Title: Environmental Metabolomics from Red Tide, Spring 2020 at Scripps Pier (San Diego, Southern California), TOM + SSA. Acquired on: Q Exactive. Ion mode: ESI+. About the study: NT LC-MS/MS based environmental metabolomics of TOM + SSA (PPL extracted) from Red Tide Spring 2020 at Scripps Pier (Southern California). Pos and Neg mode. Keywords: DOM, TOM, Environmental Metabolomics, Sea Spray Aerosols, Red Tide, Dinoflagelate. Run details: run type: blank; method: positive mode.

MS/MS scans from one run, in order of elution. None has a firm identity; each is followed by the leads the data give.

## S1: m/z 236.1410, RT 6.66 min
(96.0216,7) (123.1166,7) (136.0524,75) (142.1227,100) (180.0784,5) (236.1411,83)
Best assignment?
Ion formula probably C12H23KNO+. Another ion of the same compound would help confirm this.
Assigned peaks: 96.0216: C3H7KN+; 123.1166: C9H15+; 136.0524: C6H11KN+; 142.1227: C8H16NO+ (loss of C4H7K); 180.0784: C8H15KNO+ (loss of C4H8); 236.1411: precursor

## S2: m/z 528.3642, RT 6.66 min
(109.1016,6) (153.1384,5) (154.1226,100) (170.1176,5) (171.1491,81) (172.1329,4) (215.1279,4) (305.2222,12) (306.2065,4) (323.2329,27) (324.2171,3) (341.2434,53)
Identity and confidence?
Fragments with one fitting formula: 170.1176 C9H16NO2+, 109.1016 C8H13+.

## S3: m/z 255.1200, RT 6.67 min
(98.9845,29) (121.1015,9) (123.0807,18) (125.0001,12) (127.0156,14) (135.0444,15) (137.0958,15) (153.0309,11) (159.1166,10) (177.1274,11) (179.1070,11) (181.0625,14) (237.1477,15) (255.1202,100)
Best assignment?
Ion formula probably C11H20NaO5+. This spectrum alone may not be enough to confirm it.
Assigned peaks: 121.1015: C9H13+; 123.0807: C8H11O+; 135.0444: C8H7O2+; 137.0958: C9H13O+; 179.1070: C11H15O2+ (loss of H5NaO3); 255.1202: precursor

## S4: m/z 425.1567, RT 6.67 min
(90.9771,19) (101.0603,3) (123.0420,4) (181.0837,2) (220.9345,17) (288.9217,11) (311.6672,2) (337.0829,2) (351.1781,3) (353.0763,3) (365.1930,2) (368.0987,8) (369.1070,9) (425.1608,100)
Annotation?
Fragments with one fitting formula: 101.0603 C5H9O2+.

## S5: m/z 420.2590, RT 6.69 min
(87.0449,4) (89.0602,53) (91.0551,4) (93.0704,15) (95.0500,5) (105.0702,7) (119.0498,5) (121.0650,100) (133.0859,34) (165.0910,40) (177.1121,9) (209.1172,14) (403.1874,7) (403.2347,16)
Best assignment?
Likely OCCOCCOCCOCCOCCOCCOCCOc1ccccc1 (C20H34O8, [M+NH4]+). Likely class: Phenol ethers.
Candidates for C20H34O8 [M+NH4]+, with the chance of each: OCCOCCOCCOCCOCCOCCOCCOc1ccccc1 0.78; something else 0.22
Assigned peaks: 87.0449: C4H7O2+; 89.0602: C4H9O2+; 91.0551: C7H7+; 93.0704: C7H9+; 95.0500: C6H7O+; 105.0702: C8H9+; 119.0498: C8H7O+; 121.0650: C8H9O+; 133.0859: C6H13O3+; 165.0910: C10H13O2+; 177.1121: C8H17O4+; 209.1172: C12H17O3+; 403.2347: C20H35O8+ (loss of NH3)

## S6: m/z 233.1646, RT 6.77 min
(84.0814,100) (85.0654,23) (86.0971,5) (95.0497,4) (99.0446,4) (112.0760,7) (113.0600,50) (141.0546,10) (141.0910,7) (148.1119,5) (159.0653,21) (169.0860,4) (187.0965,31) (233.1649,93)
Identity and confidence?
Ion C14H21N2O+, likely [M+H]+ of C14H20N2O; structure open.
Candidates for C14H20N2O [M+H]+, with the chance of each: CCC(=O)N(c1ccccc1)C1CCNCC1 0.25; Cc1cccc(C)c1NC(=O)C1CCCCN1 0.17; Pyrrocaine, Cc1cccc(C)c1NC(=O)CN1CCCC1 0.10; something else 0.48
Assigned peaks: 84.0814: C5H10N+; 85.0654: C5H9O+; 86.0971: C5H12N+; 95.0497: C6H7O+; 112.0760: C6H10NO+; 148.1119: C10H14N+ (loss of C4H7NO); 233.1649: precursor

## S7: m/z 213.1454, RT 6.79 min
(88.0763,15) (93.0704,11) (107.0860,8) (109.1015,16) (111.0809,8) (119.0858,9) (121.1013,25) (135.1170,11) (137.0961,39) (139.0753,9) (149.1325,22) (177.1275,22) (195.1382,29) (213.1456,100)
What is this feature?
Fragments with one fitting formula: 137.0961 C9H13O+.

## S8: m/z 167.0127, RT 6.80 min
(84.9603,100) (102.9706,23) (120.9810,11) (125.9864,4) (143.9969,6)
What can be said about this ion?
Reads as inorganic or metal-containing ion.

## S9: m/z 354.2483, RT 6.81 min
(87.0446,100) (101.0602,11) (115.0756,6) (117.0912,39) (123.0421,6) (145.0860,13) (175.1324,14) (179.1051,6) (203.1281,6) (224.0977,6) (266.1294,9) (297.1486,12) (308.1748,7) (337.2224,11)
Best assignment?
Ranked ion formulas (unconfirmed): C16H36NO7+ (score 0.82, explains 48%). If right, neutral C16H32O7, [M+NH4]+. Assuming C16H36NO7+: peaks explained: 337.2224 C16H33O7+, 145.0860 C7H13O3+, 117.0912 C6H13O2+, 115.0756 C6H11O2+, 101.0602 C5H9O2+, 87.0446 C4H7O2+. Precursor loses NH3 to 337.2224.

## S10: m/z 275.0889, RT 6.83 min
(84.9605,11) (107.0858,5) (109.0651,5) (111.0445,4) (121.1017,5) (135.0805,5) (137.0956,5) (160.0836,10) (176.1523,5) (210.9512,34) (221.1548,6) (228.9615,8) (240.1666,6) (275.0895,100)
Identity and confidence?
Fragments with one fitting formula: 135.0805 C9H11O+, 121.1017 C9H13+, 111.0445 C6H7O2+, 109.0651 C7H9O+, 107.0858 C8H11+.

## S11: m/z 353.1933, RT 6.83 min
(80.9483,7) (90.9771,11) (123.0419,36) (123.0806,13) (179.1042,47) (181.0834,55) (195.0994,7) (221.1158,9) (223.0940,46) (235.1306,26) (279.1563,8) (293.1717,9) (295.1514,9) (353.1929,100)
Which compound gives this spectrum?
Ion C17H30NaO6+, likely [M+Na]+ of C17H30O6; structure open.
Assigned peaks: 123.0419: C5H8NaO2+; 123.0806: C8H11O+; 179.1042: C9H16NaO2+; 181.0834: C8H14NaO3+; 195.0994: C9H16NaO3+; 221.1158: C11H18NaO3+; 223.0940: C10H16NaO4+; 235.1306: C12H20NaO3+; 353.1929: precursor

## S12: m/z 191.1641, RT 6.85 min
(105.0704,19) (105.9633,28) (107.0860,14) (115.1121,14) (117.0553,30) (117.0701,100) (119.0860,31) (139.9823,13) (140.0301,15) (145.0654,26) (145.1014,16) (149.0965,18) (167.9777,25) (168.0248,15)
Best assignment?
Ion formula probably C10H23O3+. This spectrum alone may not be enough to confirm it. Some main peaks are unassigned, so the spectrum may be mixed.

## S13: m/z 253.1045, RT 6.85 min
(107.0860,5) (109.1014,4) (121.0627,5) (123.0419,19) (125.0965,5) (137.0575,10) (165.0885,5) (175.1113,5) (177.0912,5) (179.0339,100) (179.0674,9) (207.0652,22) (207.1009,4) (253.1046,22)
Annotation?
Composition C11H18NaO5+; not identified further. Another ion of the same compound would help confirm this. Some main peaks are unassigned, so the spectrum may be mixed.

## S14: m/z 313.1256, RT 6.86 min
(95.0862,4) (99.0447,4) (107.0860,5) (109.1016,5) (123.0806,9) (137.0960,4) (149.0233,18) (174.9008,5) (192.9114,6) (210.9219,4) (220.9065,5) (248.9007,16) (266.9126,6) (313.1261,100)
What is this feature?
Ion formula probably C13H22NaO7+. This spectrum alone may not be enough to confirm it.
Assigned peaks: 95.0862: C7H11+; 99.0447: C5H7O2+; 107.0860: C8H11+; 109.1016: C8H13+; 123.0806: C8H11O+; 137.0960: C9H13O+; 149.0233: C8H5O3+; 313.1261: precursor

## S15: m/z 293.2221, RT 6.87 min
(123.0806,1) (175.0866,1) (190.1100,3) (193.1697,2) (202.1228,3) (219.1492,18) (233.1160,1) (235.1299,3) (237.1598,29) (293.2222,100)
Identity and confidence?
Ion formula probably C17H29N2O2+.
Assigned peaks: 193.1697: C12H21N2+; 219.1492: C13H19N2O+ (loss of C4H10O); 237.1598: C13H21N2O2+ (loss of C4H8); 293.2222: precursor

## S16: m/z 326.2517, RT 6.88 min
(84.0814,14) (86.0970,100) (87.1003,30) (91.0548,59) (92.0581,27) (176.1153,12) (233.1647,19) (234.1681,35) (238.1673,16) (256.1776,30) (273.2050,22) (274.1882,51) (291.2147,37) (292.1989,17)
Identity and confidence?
Precursor loses H2O + NH3 to 291.2147. Fragments with one fitting formula: 91.0548 C7H7+, 86.0970 C5H12N+, 84.0814 C5H10N+.

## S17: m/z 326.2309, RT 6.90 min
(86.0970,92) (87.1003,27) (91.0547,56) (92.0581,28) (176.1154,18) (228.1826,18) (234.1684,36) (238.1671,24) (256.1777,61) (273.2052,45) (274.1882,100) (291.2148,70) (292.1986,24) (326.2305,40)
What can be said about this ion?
Ion formula probably C21H29N2O+. What was isolated is the M+1 isotope of that ion.

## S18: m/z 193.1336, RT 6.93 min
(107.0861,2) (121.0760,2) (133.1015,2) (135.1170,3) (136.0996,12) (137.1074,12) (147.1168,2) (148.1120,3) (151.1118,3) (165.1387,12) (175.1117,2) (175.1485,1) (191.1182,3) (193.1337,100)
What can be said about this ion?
Ion C11H17N2O+, likely [M+H]+ of C11H16N2O; structure open.
Candidates for C11H16N2O [M+H]+, with the chance of each: 2-amino-4-(diethylamino)benzaldehyde, CCN(CC)c1ccc(C=O)c(N)c1 0.20; something else 0.80
Assigned peaks: 107.0861: C8H11+ (loss of C3H6N2O); 121.0760: C7H9N2+ (loss of C4H8O); 133.1015: C10H13+ (loss of CH4N2O); 135.1170: C10H15+ (loss of CH2N2O); 136.0996: C8H12N2+•; 137.1074: C8H13N2+ (loss of C3H4O); 148.1120: C10H14N+ (loss of CH3NO); 151.1118: C10H15O+ (loss of CH2N2); 165.1387: C10H17N2+ (loss of CO); 193.1337: precursor

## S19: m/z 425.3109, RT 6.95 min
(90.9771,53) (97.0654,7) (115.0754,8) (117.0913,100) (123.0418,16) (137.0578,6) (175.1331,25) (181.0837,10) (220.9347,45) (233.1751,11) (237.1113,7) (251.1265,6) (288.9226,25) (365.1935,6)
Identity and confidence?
Tentatively PPG (7), CC(O)COC(C)COC(C)COC(C)COC(C)COC(C)COC(C)CO (C21H44O8, [M+H]+).

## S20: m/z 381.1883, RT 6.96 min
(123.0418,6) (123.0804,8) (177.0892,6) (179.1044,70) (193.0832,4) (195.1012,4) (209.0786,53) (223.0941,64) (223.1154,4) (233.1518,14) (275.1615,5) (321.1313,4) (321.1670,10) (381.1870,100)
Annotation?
Fragments with one fitting formula: 123.0804 C8H11O+.

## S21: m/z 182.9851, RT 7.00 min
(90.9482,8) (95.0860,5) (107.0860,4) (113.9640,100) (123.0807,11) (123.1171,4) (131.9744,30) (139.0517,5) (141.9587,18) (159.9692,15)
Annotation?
Reads as inorganic or metal-containing ion. This scan alone may not settle the call.

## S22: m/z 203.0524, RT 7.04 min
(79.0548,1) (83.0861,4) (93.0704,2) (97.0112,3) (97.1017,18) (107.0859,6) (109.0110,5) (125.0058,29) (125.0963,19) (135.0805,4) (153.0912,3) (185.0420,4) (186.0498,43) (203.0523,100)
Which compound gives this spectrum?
Tentatively Diphenylsulfoxide, [O-][S+](c1ccccc1)c1ccccc1 (C12H10OS, [M+H]+). Likely class: Benzene and substituted derivatives.
Candidates for C12H10OS [M+H]+, with the chance of each: Diphenylsulfoxide, [O-][S+](c1ccccc1)c1ccccc1 0.69; something else 0.31
Assigned peaks: 97.0112: C5H5S+; 109.0110: C6H5S+ (loss of C6H6O); 125.0058: C6H5OS+ (loss of C6H6); 185.0420: C12H9S+ (loss of H2O); 186.0498: C12H10S+•; 203.0523: precursor

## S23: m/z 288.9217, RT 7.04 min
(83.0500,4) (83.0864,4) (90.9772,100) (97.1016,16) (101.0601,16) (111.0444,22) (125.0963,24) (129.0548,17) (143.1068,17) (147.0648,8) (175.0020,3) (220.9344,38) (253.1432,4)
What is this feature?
Not annotated.

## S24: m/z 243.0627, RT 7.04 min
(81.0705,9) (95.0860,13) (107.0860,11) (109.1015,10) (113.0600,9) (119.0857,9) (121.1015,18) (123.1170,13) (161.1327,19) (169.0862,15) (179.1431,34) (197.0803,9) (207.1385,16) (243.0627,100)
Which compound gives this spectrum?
Composition C12H12NaO4+; not identified further. Another ion of the same compound would help confirm this. Some main peaks are unassigned, so the spectrum may be mixed.

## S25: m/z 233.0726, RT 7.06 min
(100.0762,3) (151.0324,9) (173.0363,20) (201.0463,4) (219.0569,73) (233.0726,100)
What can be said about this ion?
Reads as calcium adduct ion (CaC11H15NO2+).

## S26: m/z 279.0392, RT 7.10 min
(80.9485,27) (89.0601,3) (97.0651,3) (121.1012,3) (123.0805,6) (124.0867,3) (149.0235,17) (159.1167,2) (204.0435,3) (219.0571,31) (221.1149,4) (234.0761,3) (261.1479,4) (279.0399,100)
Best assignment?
Fragments with one fitting formula: 149.0235 C8H5O3+, 97.0651 C6H9O+, 89.0601 C4H9O2+.

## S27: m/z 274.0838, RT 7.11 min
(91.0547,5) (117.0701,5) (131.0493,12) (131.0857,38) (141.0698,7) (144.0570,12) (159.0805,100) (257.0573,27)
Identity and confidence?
Ion formula probably C11H17NO5P+.
Assigned peaks: 91.0547: C7H7+; 117.0701: C9H9+; 131.0493: C9H7O+; 131.0857: C10H11+; 141.0698: C11H9+; 257.0573: C11H14O5P+ (loss of NH3)

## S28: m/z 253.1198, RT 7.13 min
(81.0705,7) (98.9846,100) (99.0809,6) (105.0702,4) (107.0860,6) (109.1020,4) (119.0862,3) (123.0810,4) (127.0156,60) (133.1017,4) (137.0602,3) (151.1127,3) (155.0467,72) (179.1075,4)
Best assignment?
Ion C10H22O5P+, likely [M+H]+ of C10H21O5P; structure open. Likely class: Organic phosphoric acids and derivatives.
Candidates for C10H21O5P [M+H]+, with the chance of each: diethoxyphosphoryl hexanoate, CCCCCC(=O)OP(=O)(OCC)OCC 0.06; diethyl [(1S,2R)-2-hydroxycyclohexyl] phosphate, CCOP(=O)(OCC)OC1CCCCC1O 0.05; something else 0.89
Assigned peaks: 81.0705: C6H9+; 98.9846: H4O4P+; 99.0809: C6H11O+; 105.0702: C8H9+; 107.0860: C8H11+; 127.0156: C2H8O4P+; 155.0467: C4H12O4P+ (loss of C6H10O)

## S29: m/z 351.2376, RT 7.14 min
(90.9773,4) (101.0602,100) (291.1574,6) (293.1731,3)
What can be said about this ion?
Ranked ion formulas (unconfirmed): C17H35O7+ (score 0.63, explains 41%). If right, neutral C17H34O7, [M+H]+. Fragments with one fitting formula: 101.0602 C5H9O2+.
